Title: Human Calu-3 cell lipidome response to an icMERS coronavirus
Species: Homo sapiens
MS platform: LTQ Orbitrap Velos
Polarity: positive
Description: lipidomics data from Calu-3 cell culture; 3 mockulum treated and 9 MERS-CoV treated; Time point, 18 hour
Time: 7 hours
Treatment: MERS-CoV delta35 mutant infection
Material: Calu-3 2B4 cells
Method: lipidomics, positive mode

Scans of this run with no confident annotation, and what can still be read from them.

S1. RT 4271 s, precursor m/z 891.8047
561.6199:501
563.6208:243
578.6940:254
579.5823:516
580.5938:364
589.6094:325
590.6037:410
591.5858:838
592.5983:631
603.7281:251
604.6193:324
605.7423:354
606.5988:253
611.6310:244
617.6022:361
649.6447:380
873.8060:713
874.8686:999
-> Tentative composition C55H107N2O6+. This ion alone may not settle the call.

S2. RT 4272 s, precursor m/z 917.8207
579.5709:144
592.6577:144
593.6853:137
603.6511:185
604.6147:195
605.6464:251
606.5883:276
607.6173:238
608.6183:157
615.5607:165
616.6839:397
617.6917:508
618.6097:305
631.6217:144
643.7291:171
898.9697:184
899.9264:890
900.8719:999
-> Tentative composition C57H109N2O6+. This scan alone may not settle the call.

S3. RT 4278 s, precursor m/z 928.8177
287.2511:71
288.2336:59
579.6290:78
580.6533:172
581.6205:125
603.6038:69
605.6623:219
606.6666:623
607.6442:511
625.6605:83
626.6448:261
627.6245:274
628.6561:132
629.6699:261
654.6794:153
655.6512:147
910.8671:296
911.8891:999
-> The ion is C59H108NO6+. What was isolated is the M+2 isotope of that ion.

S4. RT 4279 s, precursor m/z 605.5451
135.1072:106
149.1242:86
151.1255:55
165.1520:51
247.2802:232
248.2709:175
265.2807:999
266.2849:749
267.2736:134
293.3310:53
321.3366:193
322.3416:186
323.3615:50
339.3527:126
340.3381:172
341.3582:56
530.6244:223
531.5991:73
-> Tentative composition C39H73O4+. This scan alone may not settle the call. Some main peaks are unassigned, so the spectrum may be mixed.

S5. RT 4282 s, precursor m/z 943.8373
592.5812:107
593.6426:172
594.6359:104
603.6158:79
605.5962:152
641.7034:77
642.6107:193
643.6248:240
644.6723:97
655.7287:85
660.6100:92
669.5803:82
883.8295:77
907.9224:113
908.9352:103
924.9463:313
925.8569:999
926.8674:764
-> Tentative composition C59H111N2O6+. This ion alone may not settle the call.

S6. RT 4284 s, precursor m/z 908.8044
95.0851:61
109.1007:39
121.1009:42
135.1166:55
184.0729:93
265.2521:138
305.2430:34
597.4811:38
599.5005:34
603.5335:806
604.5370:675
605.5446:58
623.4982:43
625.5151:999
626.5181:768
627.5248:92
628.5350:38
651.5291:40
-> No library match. No confident formula. Fragments with one fitting formula: 135.1166 C10H15+, 95.0851 C7H11+.

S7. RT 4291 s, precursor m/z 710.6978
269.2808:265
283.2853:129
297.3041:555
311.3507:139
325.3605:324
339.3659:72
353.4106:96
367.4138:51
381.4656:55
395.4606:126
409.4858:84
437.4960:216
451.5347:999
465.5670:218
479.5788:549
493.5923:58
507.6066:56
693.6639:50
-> Tentative composition C45H92NO4+. This scan alone may not settle the call.

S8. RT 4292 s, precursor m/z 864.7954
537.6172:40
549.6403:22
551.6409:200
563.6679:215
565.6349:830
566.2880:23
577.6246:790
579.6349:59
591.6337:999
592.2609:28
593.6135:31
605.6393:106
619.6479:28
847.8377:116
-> Tentative composition C54H106NO6+. This scan alone may not settle the call.

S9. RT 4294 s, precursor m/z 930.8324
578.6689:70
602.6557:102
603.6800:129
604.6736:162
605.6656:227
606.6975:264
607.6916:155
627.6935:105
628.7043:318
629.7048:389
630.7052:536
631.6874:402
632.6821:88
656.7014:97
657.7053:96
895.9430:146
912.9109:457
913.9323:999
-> The ion is C59H110NO6+. What was isolated is the M+2 isotope of that ion.

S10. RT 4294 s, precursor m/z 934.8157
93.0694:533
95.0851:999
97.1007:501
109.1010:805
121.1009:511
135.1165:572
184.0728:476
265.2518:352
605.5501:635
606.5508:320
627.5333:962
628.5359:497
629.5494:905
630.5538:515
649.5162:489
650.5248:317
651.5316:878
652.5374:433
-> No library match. No confident formula. Fragments with one fitting formula: 135.1165 C10H15+, 121.1009 C9H13+, 109.1010 C8H13+, 97.1007 C7H13+, 95.0851 C7H11+, 93.0694 C7H9+.

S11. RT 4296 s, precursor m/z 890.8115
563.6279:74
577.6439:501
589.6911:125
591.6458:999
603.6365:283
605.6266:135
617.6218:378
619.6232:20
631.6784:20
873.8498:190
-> Tentative composition C56H108NO6+. This scan alone may not settle the call.

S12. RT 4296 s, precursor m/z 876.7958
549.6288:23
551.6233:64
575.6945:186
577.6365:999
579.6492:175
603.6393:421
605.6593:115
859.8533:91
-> The ion is C55H106NO6+. This scan alone may not settle the call.

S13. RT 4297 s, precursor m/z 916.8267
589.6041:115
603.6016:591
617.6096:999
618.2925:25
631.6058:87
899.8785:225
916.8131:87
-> Tentative composition C58H110NO6+. (p = 0.65)

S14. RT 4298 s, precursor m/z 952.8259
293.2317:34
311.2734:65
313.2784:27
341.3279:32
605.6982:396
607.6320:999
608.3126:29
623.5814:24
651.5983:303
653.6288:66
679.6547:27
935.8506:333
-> Tentative composition C61H110NO6+.

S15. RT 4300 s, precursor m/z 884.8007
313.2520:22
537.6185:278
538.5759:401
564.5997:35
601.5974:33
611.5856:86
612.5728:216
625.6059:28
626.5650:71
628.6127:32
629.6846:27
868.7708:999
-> Tentative composition C57H106NO5+. This ion alone may not settle the call. (p = 0.65).
Peaks:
  868.7708 C56H102NO5+ loss of CH4
  612.5728 C41H74NO2+

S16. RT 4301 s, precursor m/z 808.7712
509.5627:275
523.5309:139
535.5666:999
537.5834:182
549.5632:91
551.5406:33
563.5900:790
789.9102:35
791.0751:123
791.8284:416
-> Tentative composition C51H102NO5+. This scan alone may not settle the call.

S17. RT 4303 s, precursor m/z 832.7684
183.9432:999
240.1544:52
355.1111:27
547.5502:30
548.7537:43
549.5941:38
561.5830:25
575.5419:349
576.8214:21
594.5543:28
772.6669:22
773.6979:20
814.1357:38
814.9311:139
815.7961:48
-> Tentative composition C53H102NO5+. This scan alone may not settle the call. Some main peaks are unassigned, so the spectrum may be mixed.

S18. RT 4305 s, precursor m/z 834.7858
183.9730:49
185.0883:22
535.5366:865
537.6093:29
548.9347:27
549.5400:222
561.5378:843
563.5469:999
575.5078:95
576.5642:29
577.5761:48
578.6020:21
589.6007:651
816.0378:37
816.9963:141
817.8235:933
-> Tentative composition C53H104NO5+.

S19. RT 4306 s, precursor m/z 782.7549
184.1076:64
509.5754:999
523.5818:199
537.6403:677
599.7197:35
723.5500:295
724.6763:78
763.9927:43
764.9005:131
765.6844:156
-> Tentative composition C49H100NO5+. This scan alone may not settle the call.

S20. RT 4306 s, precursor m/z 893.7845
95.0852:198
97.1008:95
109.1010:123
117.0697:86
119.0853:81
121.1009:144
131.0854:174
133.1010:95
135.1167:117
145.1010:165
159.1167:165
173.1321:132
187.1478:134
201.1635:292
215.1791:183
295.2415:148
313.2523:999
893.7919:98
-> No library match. No confident formula. Fragments with one fitting formula: 173.1321 C13H17+, 159.1167 C12H15+, 145.1010 C11H13+, 135.1167 C10H15+, 133.1010 C10H13+, 131.0854 C10H11+, 121.1009 C9H13+, 119.0853 C9H11+, 117.0697 C9H9+, 109.1010 C8H13+, 97.1008 C7H13+, 95.0852 C7H11+.

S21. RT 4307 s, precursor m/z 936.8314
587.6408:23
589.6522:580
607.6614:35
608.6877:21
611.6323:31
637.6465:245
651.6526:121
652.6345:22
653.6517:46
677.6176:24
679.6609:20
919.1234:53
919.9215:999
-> Tentative composition C61H110NO5+. This scan alone may not settle the call.

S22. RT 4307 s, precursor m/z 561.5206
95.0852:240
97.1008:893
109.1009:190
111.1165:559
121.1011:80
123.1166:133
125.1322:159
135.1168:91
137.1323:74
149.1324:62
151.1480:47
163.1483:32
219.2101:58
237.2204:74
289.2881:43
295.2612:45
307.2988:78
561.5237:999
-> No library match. Ranked ion formulas (unconfirmed): C37H69O3+ 0.88. Assuming C37H69O3+: peaks explained: 307.2988 C21H39O+, 289.2881 C21H37+, 237.2204 C16H29O+, 219.2101 C16H27+, 151.1480 C11H19+, 149.1324 C11H17+, 137.1323 C10H17+, 135.1168 C10H15+, 125.1322 C9H17+, 123.1166 C9H15+, 121.1011 C9H13+, 111.1165 C8H15+, 109.1009 C8H13+, 97.1008 C7H13+, 95.0852 C7H11+.

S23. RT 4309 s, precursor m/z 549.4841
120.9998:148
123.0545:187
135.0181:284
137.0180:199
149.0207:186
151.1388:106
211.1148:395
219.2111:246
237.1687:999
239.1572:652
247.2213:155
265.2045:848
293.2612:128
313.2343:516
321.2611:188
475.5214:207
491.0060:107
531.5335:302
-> The ion is C35H65O4+. This scan alone may not settle the call.

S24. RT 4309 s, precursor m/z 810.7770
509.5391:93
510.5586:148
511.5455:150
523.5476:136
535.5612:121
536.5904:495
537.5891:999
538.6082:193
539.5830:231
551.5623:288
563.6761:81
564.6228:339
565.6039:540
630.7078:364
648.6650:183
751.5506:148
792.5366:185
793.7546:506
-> Tentative composition C51H102NO5+. What was isolated is the M+2 isotope of that ion.

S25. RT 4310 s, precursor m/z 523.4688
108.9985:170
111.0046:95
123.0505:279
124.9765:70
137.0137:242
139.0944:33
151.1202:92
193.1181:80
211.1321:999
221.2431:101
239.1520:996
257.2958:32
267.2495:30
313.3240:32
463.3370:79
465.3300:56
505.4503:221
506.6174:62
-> The ion is C33H63O4+. This scan alone may not settle the call.
